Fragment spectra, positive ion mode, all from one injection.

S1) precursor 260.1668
peaks = {260.1642: (100, "C16H22NO2+ precursor"), 175.0628: 52, 147.0680: 20, 188.0739: 14, 186.0535: 13, 146.0608: (11, "C9H8NO+ loss of C7H14O"), 176.0673: 7, 258.1508: 5, 189.0776: 4, 131.0627: 3}
Assignment: Ion C16H22NO2+, likely [M+H]+ of C16H21NO2; structure open. Confidence 0.78. Retention 357 s.
Chance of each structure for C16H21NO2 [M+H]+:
2-heptyl-3-hydroxy-4(1H)-Quinolone, CCCCCCCc1nc2ccccc2c(O)c1O (38%)
other (62%)

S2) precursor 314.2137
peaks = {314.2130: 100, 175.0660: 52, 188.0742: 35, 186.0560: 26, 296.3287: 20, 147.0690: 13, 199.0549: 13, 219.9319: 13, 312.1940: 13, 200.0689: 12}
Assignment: Best ion formula, uncertain: C20H28NO2+. Retention 392 s.

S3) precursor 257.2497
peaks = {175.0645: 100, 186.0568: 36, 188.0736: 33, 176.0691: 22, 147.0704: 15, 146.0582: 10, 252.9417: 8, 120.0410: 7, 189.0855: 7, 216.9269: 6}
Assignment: Best ion formula, uncertain: C16H33O2+. This scan alone may not settle the call. Some main peaks are unassigned, so the spectrum may be mixed. Retention 382 s.

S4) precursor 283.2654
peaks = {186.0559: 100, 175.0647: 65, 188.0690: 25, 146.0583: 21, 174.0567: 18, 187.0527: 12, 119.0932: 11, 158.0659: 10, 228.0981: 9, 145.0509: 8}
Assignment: Best ion formula, uncertain: C18H35O2+. This scan alone may not settle the call. Some main peaks are unassigned, so the spectrum may be mixed. Retention 390 s.

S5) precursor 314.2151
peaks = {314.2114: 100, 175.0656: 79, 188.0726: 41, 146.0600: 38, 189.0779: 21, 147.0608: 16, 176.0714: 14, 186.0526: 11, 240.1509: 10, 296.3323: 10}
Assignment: Likely metal adduct ion. Confidence 0.77. Retention 371 s.

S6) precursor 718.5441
peaks = {577.5190: (100, "C37H69O4+ loss of C2H8NO4P"), 578.5197: 71, 265.2534: (44, "C18H33O+"), 575.5004: 19, 339.2996: 17, 239.2440: 15, 282.2875: 13, 579.5519: 11, 107.0866: (11, "C8H11+"), 85.1020: (11, "C6H13+")}
Assignment: Ion C39H77NO8P+, likely [M+H]+ of C39H76NO8P; structure open. Likely class: Glycerophospholipids. Confidence 0.82. Retention 391 s.

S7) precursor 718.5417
peaks = {577.5215: (100, "C37H69O4+ loss of C2H8NO4P"), 578.5255: 46, 282.2771: (24, "C18H36NO+"), 575.5051: (18, "C37H67O4+ loss of C2H10NO4P"), 239.2342: (14, "C16H31O+"), 283.2697: 11, 266.2570: 10, 308.2913: (10, "C20H38NO+"), 121.1049: 9, 357.2454: 8}
Assignment: Likely the lipid PE 34:1 (C39H76NO8P, [M+H]+). Confidence 0.75. Retention 399 s.

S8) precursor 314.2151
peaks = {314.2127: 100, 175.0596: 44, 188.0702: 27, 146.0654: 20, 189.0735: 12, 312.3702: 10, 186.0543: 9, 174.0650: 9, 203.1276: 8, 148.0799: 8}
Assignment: Best ion formula, uncertain: C20H28NO2+. This scan alone may not settle the call. Retention 361 s.

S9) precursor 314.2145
peaks = {314.2104: (100, "C20H28NO2+ precursor"), 175.0613: 50, 188.0759: 18, 189.0790: 14, 186.0546: (10, "C11H8NO2+ loss of C9H20"), 174.0531: (9, "C10H8NO2+ loss of C10H20"), 268.1357: 9, 101.0018: 8, 312.1915: 7, 244.1387: 7}
Assignment: Best ion formula, uncertain: C20H28NO2+. This scan alone may not settle the call. Confidence 0.85. Retention 384 s.
Chance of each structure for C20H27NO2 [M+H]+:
1-methoxy-3-methyl-2-[(E)-non-2-enyl]quinolin-4-one, CCCCCCC=CCc1c(C)c(=O)c2ccccc2n1OC (19%)
1-hydroxy-2-[(Z)-undec-4-enyl]quinolin-4-one, CCCCCCC=CCCCc1cc(=O)c2ccccc2n1O (15%)
2-((Z)-undec-4'-enyl)-4-hydroxyquinoline N-oxide, CCCCCCC=CCCCc1cc(O)c2ccccc2[n+]1[O-] (5%)
other (61%)

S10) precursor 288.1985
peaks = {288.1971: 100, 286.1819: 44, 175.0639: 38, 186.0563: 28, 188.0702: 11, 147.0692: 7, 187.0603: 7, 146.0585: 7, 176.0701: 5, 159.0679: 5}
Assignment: Reads as calcium adduct ion (CaC17H30N+). Confidence 0.56. Retention 399 s.

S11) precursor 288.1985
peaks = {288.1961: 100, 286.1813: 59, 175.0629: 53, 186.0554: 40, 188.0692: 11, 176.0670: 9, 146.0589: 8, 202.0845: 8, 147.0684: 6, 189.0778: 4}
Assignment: Reads as calcium adduct ion (CaC17H30N+). Confidence 0.56. Retention 373 s.

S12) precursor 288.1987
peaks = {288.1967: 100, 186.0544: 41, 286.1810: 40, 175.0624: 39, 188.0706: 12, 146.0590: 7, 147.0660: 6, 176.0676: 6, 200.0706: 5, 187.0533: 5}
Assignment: Reads as calcium adduct ion (CaC17H30N+). Confidence 0.56. Retention 394 s.

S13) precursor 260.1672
peaks = {260.1656: (100, "C16H22NO2+ precursor"), 175.0641: 50, 188.0692: (10, "C11H10NO2+ loss of C5H12"), 147.0689: 7, 146.0601: (6, "C9H8NO+ loss of C7H14O"), 176.0679: 5, 186.0594: 3, 202.0874: (3, "C12H12NO2+ loss of C4H10"), 258.1517: 2, 162.0543: (2, "C9H8NO2+ loss of C7H14")}
Assignment: Ion C16H22NO2+, likely [M+H]+ of C16H21NO2; structure open. Confidence 0.77. Retention 365 s.
Chance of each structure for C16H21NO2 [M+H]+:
2-heptyl-3-hydroxy-4(1H)-Quinolone, CCCCCCCc1nc2ccccc2c(O)c1O (38%)
other (62%)

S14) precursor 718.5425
peaks = {577.5166: (100, "C37H69O4+ loss of C2H8NO4P"), 578.5235: (47, "C33H73NO4P+ loss of C6H4O4"), 239.2366: (21, "C16H31O+"), 308.2998: 14, 265.2469: 11, 576.4969: 11, 311.2639: 11, 579.5269: 11, 282.2726: 9, 266.2560: 8}
Assignment: Ion C39H77NO8P+, likely [M+H]+ of C39H76NO8P; structure open. Likely class: Glycerophospholipids. Confidence 0.91. Retention 388 s.

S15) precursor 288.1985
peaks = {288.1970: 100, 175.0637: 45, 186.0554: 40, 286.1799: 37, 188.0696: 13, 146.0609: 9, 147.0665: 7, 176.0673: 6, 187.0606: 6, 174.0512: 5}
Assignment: Composition C18H26NO2+; not identified further. Retention 378 s.

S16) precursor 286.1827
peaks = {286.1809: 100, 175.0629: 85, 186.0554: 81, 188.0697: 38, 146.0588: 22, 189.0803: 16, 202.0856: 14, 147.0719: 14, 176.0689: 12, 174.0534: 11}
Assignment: Reads as calcium adduct ion (CaC15H29NNa+). Confidence 0.79. Retention 376 s.

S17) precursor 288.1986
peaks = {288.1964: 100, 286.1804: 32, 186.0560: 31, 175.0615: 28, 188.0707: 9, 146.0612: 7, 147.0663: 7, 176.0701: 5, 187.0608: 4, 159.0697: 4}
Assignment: Composition C18H26NO2+; not identified further. Retention 386 s.

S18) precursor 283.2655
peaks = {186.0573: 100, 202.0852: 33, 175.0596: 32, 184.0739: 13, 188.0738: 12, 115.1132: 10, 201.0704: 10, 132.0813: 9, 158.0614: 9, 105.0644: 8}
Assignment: Best ion formula, uncertain: C18H35O2+. This scan alone may not settle the call. Some main peaks are unassigned, so the spectrum may be mixed. Retention 386 s.

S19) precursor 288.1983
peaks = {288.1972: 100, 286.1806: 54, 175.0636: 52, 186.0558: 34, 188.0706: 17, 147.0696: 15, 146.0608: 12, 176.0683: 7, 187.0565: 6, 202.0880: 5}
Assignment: Reads as calcium adduct ion (CaC17H30N+). Confidence 0.56. Retention 365 s.

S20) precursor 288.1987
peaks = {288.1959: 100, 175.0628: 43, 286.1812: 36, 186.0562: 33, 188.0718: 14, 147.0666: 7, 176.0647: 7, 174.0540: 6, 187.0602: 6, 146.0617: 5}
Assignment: Reads as calcium adduct ion (CaC17H30N+). Confidence 0.56. Retention 384 s.

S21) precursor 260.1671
peaks = {260.1652: (100, "C16H22NO2+ precursor"), 175.0628: 53, 186.0521: 16, 147.0690: 10, 176.0643: 8, 146.0601: (8, "C9H8NO+ loss of C7H14O"), 188.0687: (7, "C11H10NO2+ loss of C5H12"), 189.0769: 4, 258.1481: 4, 118.0656: (3, "C8H8N+ loss of C8H14O2")}
Assignment: Ion C16H22NO2+, likely [M+H]+ of C16H21NO2; structure open. Confidence 0.77. Retention 386 s.
Chance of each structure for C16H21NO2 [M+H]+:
2-heptyl-3-hydroxy-4(1H)-Quinolone, CCCCCCCc1nc2ccccc2c(O)c1O (38%)
other (62%)

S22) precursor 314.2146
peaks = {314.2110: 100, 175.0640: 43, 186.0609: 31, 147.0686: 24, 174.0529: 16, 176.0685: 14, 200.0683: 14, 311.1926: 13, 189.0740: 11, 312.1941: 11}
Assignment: Best ion formula, uncertain: C20H28NO2+. Retention 359 s.

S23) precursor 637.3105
peaks = {337.0232: 100, 581.2462: 83, 525.1854: 36, 393.0881: 27, 147.1200: 16, 582.2660: 16, 469.1141: (15, "C11H22N6NaO13+ loss of C12H24"), 349.7063: 13, 239.0461: 11, 634.4833: 10}
Assignment: Best ion formula, uncertain: C23H46N6NaO13+. This scan alone may not settle the call. Confidence 0.58. Retention 369 s.

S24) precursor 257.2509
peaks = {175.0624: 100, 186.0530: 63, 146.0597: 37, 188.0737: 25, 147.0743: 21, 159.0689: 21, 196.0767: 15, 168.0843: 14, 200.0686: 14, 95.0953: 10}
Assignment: Best ion formula, uncertain: C16H33O2+. This scan alone may not settle the call. Some main peaks are unassigned, so the spectrum may be mixed. Retention 380 s.

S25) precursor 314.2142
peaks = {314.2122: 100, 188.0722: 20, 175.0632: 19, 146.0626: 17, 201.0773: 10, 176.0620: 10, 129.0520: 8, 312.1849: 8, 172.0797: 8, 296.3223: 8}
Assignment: [M+H]+ of C20H27NO2; a weak lead is 1-hydroxy-2-[(Z)-undec-4-enyl]quinolin-4-one, CCCCCCC=CCCCc1cc(=O)c2ccccc2n1O or something close to it. Retention 394 s.

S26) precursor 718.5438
peaks = {577.5189: (100, "C37H69O4+ loss of C2H8NO4P"), 578.5333: (21, "C33H73NO4P+ loss of C6H4O4"), 135.1171: (12, "C10H15+"), 265.2587: 12, 282.2794: (10, "C18H36NO+"), 247.2464: 10, 311.2642: 9, 576.1639: 9, 339.2819: 8, 579.5276: 7}
Assignment: Ion C39H77NO8P+, likely [M+H]+ of C39H76NO8P; structure open. Likely class: Glycerophospholipids. Confidence 0.84. Retention 397 s.

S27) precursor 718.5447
peaks = {577.5221: (100, "C37H69O4+ loss of C2H8NO4P"), 578.5220: (25, "C33H73NO4P+ loss of C6H4O4"), 575.4998: 15, 97.1011: (14, "C7H13+"), 579.5253: 13, 659.2868: 13, 280.2587: 12, 265.2512: (11, "C18H33O+"), 239.2442: 11, 151.1475: (10, "C11H19+")}
Assignment: Likely the lipid PE 34:1 (C39H76NO8P, [M+H]+). Confidence 0.75. Retention 376 s.

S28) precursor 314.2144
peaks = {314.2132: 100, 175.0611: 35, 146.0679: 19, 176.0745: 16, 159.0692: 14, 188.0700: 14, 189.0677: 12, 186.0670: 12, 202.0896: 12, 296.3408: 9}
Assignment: Best ion formula, uncertain: C20H28NO2+. This scan alone may not settle the call. Retention 382 s.

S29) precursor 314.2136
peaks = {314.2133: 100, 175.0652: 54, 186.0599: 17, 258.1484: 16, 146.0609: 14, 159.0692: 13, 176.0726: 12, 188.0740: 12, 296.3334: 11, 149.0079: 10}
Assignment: Best ion formula, uncertain: C20H28NO2+. Retention 363 s.

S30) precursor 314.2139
peaks = {314.2126: (100, "C20H28NO2+ precursor"), 175.0631: 51, 188.0688: (41, "C11H10NO2+ loss of C9H18"), 176.0717: (26, "C10H10NO2+ loss of C10H18"), 174.0535: (25, "C10H8NO2+ loss of C10H20"), 312.1933: 15, 185.0790: 11, 146.0627: 10, 147.0614: 8, 197.0601: 8}
Assignment: Best ion formula, uncertain: C20H28NO2+. Confidence 0.55. Retention 390 s.
Chance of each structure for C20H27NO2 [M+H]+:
1-hydroxy-2-[(Z)-undec-4-enyl]quinolin-4-one, CCCCCCC=CCCCc1cc(=O)c2ccccc2n1O (16%)
other (84%)

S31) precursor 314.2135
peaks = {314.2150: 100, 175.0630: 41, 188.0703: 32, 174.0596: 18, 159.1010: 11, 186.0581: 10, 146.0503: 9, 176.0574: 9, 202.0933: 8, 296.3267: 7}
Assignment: Best ion formula, uncertain: C20H28NO2+. This scan alone may not settle the call. Retention 380 s.

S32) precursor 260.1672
peaks = {260.1660: (100, "C16H22NO2+ precursor"), 175.0628: 65, 147.0685: 11, 146.0614: (10, "C9H8NO+ loss of C7H14O"), 188.0683: 9, 186.0559: 9, 176.0640: 8, 184.0769: 3, 120.0479: 2, 177.0714: 2}
Assignment: Ion C16H22NO2+, likely [M+H]+ of C16H21NO2; structure open. Confidence 0.78. Retention 388 s.
Chance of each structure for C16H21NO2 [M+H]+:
2-heptyl-3-hydroxy-4(1H)-Quinolone, CCCCCCCc1nc2ccccc2c(O)c1O (38%)
other (62%)

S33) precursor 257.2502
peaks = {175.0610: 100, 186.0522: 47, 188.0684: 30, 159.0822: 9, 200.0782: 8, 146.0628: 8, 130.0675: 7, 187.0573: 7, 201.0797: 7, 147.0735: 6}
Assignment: Best ion formula, uncertain: C16H33O2+. This scan alone may not settle the call. Some main peaks are unassigned, so the spectrum may be mixed. Retention 384 s.

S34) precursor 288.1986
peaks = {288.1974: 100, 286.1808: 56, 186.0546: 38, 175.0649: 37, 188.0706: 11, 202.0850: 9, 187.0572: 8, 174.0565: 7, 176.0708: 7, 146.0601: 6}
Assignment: Reads as calcium adduct ion (CaC17H30N+). Confidence 0.56. Retention 388 s.

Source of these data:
Source: Pseudomonas aeruginosa
Acquired on: microTOF LC
Extract: ethyl acetate/methanol
Strain: PA14
Genotype: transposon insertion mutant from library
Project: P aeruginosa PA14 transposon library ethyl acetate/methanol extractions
Tags: proteomics
Accession: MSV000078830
